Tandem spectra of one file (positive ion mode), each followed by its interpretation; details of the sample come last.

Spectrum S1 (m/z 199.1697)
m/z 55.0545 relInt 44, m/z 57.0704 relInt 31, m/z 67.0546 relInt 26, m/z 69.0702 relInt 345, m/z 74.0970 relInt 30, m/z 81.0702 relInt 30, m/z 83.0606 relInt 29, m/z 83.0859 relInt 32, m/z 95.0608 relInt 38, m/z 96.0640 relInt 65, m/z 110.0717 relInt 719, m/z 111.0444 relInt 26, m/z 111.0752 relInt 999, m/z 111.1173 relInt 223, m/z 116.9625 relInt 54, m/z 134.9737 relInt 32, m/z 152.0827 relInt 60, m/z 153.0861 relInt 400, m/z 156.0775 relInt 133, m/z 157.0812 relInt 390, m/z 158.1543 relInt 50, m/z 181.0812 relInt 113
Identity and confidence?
Ion formula probably C12H23O2+. The call may need more than this one scan. Much of the strong signal is not assigned to this ion. The spectrum may be mixed. Retention time: 330 s. Collision energy 40.

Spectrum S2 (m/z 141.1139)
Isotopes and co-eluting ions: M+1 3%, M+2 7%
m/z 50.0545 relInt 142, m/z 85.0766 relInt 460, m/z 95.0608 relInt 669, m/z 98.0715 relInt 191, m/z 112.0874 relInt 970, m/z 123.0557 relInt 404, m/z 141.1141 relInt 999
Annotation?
Tentatively Methenamine, C1N2CN3CN1CN(C2)C3 (C6H12N4, [M+H]+). Likely class: Diazinanes. Retention time: 330 s. Collision energy 40.
Peak formulas, by exact mass: 141.1141 = precursor | 112.0874 = C5H10N3+ loss of CH3N | 98.0715 = C4H8N3+ loss of C2H5N | 95.0608 = C5H7N2+ loss of CH6N2 | 85.0766 = C4H9N2+ loss of C2H4N2
Ranked candidates for C6H12N4 [M+H]+: Methenamine, C1N2CN3CN1CN(C2)C3: 64% | 1,3,5,7-tetrazatricyclo[5.1.1.13,5]decane, C1N2CN1CN1CN(C1)C2: 11% | 1,2,3,4,5,6,7,8-octahydropyrazino[2,3-b]pyrazine, C1CNC2=C(N1)NCCN2: 5% | 1,3,5-triazatricyclo[3.3.1.03,7]nonan-7-amine, NC12CN3CN(CN1C3)C2: 5% | not listed: 15%

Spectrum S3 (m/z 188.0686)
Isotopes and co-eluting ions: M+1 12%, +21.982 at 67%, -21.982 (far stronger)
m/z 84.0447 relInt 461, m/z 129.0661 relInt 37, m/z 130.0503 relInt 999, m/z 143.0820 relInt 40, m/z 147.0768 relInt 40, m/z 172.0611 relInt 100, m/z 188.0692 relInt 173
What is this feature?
Ion formula C9H11NNaO2+; adduct and structure open. This ion alone may not settle the call. Much of the strong signal is not assigned to this ion. Retention time: 331 s. Collision energy 40.

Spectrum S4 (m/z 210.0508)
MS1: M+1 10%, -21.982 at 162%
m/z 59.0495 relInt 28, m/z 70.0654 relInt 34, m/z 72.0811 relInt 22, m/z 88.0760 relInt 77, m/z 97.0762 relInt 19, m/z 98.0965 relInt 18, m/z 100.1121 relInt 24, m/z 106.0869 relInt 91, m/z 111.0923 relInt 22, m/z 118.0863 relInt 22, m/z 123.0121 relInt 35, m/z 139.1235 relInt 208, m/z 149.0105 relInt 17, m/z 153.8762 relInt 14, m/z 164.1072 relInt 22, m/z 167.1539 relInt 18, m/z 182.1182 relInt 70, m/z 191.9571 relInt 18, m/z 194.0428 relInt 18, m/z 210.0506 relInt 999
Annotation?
Low-mass fragments fit 118.0863 C5H12NO2+, 59.0495 C3H7O+. Retention time: 331 s. Collision energy 40.

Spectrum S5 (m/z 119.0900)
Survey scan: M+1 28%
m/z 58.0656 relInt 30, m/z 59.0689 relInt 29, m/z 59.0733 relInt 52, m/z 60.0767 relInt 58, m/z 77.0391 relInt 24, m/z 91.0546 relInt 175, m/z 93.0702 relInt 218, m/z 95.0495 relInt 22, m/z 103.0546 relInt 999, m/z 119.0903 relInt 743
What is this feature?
No annotation. Retention time: 332 s. Collision energy 40.

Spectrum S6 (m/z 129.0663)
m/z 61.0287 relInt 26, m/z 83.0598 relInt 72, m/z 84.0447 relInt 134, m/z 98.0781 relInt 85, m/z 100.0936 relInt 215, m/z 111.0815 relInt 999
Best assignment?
Ion formula C5H9N2O2+; adduct and structure open. A better scan would help confirm this. The spectrum may be mixed. Retention time: 332 s. Collision energy 40.

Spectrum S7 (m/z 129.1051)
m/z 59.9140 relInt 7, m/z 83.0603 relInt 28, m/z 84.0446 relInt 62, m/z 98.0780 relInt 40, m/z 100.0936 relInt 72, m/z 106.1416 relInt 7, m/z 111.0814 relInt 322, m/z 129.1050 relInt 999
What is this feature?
Not annotated. Retention time: 332 s. Collision energy 40.

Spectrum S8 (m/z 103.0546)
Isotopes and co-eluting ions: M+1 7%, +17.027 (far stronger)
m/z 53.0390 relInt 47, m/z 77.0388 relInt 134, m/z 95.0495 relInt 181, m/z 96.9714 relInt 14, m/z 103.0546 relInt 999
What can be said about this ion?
Ion formula C8H7+; adduct and structure open. Retention time: 332 s. Collision energy 40.
Peak formulas, by exact mass: 103.0546 = precursor | 77.0388 = C6H5+ loss of C2H2 | 53.0390 = C4H5+ loss of C4H2

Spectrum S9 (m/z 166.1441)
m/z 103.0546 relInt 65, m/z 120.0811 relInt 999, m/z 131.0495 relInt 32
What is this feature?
Unknown. The spectrum may be mixed. Retention time: 333 s. Collision energy 40.

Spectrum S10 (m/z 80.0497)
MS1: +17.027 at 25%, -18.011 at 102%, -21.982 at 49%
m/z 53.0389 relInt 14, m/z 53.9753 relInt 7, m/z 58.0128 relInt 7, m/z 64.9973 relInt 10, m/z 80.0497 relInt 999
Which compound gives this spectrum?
Ion formula C5H6N+; adduct and structure open. Retention time: 333 s. Collision energy 40.

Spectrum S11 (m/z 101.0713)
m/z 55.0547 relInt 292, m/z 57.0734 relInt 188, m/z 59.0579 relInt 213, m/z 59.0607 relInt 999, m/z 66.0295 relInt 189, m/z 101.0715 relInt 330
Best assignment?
Mass differences fit C2H2O to 59.0607. Low-mass fragments fit 59.0607 C2H7N2+, 55.0547 C4H7+. Candidate ion formulas, none certain: C4H9N2O+ 0.22. The spectrum may be mixed. Retention time: 334 s. Collision energy 40.

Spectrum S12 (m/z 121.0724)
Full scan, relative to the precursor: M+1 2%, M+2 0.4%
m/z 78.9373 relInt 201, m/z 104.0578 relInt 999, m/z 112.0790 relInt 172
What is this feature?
Ion formula probably C2H9N4O2+. A better scan would help confirm this. Retention time: 334 s. Collision energy 40.

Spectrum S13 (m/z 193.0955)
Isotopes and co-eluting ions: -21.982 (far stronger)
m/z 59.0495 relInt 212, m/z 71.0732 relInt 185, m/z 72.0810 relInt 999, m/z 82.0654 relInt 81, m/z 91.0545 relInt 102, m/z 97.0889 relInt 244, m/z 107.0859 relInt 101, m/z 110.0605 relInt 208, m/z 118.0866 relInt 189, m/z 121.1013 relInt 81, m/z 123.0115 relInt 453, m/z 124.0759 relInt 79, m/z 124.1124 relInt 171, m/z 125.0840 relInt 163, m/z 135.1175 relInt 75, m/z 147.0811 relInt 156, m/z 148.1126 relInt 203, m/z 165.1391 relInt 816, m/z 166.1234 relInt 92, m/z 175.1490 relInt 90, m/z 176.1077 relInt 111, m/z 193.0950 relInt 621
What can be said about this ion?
Ion formula probably C8H14N2NaO2+. This ion alone may not settle the call. Retention time: 335 s. Collision energy 40.
Peak formulas, by exact mass: 193.0950 = precursor | 124.1124 = C8H14N+ loss of NNaO2 | 124.0759 = C7H10NO+ loss of CH4NNaO | 118.0866 = C5H12NO2+ loss of C3H2NNa | 110.0605 = C6H8NO+ loss of C2H6NNaO | 107.0859 = C8H11+ loss of H3N2NaO2 | 91.0545 = C7H7+ loss of CH7N2NaO2 | 82.0654 = C5H8N+ loss of C3H6NNaO2 | 72.0810 = C4H10N+ loss of C4H4NNaO2 | 59.0495 = C3H7O+ loss of C5H7N2NaO

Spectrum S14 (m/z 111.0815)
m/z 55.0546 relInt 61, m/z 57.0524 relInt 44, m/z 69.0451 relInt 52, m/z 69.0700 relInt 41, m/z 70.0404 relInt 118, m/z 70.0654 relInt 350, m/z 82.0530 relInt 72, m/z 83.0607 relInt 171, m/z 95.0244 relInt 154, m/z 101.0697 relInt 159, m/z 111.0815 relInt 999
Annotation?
Low-mass fragments fit 70.0404 C2H4N3+, 69.0700 C5H9+, 55.0546 C4H7+. The spectrum may be mixed. Retention time: 336 s. Collision energy 40.

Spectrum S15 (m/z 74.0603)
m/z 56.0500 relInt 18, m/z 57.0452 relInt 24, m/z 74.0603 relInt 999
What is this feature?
Ion C3H8NO+, likely [M+H]+ of C3H7NO; structure open. The spectrum may be mixed. Retention time: 336 s. Collision energy 40.

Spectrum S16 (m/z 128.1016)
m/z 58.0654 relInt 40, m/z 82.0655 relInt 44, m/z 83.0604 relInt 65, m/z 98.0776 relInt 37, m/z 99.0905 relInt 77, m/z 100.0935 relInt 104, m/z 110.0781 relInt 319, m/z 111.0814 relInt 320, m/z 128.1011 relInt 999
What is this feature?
Not annotated. The spectrum may be mixed. Retention time: 336 s. Collision energy 40.

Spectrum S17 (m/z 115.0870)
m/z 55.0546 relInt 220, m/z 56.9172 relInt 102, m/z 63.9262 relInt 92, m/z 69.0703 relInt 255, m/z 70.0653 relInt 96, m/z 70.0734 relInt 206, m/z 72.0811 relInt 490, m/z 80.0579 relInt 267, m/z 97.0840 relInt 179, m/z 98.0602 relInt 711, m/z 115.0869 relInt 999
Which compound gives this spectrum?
Mass differences fit NH3 to 98.0602, HNCO to 72.0811. Low-mass fragments fit 98.0602 C5H8NO+, 72.0811 C4H10N+, 70.0653 C4H8N+, 69.0703 C5H9+, 55.0546 C4H7+. The spectrum may be mixed. Retention time: 336 s. Collision energy 40.

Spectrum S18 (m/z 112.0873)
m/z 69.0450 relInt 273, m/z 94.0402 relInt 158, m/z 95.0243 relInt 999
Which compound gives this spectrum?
Ion C5H10N3+, likely [M+H]+ of C5H9N3; structure open. The spectrum may be mixed. Retention time: 336 s. Collision energy 40.

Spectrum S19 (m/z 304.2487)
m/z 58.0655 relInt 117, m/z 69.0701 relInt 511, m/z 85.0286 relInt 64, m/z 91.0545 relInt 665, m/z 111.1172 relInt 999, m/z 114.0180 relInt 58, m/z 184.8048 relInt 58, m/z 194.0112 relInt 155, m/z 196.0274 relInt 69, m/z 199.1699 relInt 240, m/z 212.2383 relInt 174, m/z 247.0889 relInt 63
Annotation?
[M+NH4]+ of C16H30O4; probably 2,2,4-Trimethyl-1,3-pentadienol diisobutyrate, CC(C)C(=O)OCC(C)(C)C(OC(=O)C(C)C)C(C)C or a near isomer. Retention time: 336 s. Collision energy 40.
Peak formulas, by exact mass: 212.2383 = C14H30N+ loss of C2H4O4 | 199.1699 = C12H23O2+ loss of C4H11NO2 | 111.1172 = C8H15+ loss of C8H19NO4 | 91.0545 = C7H7+ | 85.0286 = C4H5O2+ | 69.0701 = C5H9+
Ranked candidates for C16H30O4 [M+NH4]+: 2,2,4-Trimethyl-1,3-pentadienol diisobutyrate, CC(C)C(=O)OCC(C)(C)C(OC(=O)C(C)C)C(C)C: 43% | not listed: 57%

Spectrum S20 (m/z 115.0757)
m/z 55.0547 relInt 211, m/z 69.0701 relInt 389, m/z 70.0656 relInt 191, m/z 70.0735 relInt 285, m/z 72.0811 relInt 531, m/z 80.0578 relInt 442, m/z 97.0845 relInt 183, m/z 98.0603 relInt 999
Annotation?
Mass differences fit CH2O2 to 69.0701. Low-mass fragments fit 70.0656 C4H8N+, 69.0701 C5H9+, 55.0547 C4H7+. Commonly read as 70.0656 (proline immonium), though other structures fit. The spectrum may be mixed. Retention time: 336 s. Collision energy 40.

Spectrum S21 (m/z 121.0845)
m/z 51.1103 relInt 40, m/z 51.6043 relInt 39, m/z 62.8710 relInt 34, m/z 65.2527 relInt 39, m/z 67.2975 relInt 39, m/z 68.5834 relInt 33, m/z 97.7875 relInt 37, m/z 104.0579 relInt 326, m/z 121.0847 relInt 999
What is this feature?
Ion formula C8H10N+; adduct and structure open. The selected precursor is its M+1 isotope peak. The spectrum may be mixed. Retention time: 337 s. Collision energy 40.

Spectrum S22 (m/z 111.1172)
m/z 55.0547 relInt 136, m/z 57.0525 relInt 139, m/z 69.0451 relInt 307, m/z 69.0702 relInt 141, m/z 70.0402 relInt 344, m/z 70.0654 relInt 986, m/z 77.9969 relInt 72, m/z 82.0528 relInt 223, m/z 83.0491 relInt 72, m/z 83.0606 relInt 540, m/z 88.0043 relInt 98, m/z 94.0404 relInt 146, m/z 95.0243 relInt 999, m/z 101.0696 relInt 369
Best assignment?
Low-mass fragments fit 69.0702 C5H9+, 55.0547 C4H7+. The spectrum may be mixed. Retention time: 338 s. Collision energy 40.

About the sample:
Instrument: Thermo Q Exactive HF-X Orbitrap
Study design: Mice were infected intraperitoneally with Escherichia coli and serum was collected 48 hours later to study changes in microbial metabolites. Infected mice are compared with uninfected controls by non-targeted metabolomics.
Run type: pooled QC
Method: positive ion data-dependent MS/MS
Sample: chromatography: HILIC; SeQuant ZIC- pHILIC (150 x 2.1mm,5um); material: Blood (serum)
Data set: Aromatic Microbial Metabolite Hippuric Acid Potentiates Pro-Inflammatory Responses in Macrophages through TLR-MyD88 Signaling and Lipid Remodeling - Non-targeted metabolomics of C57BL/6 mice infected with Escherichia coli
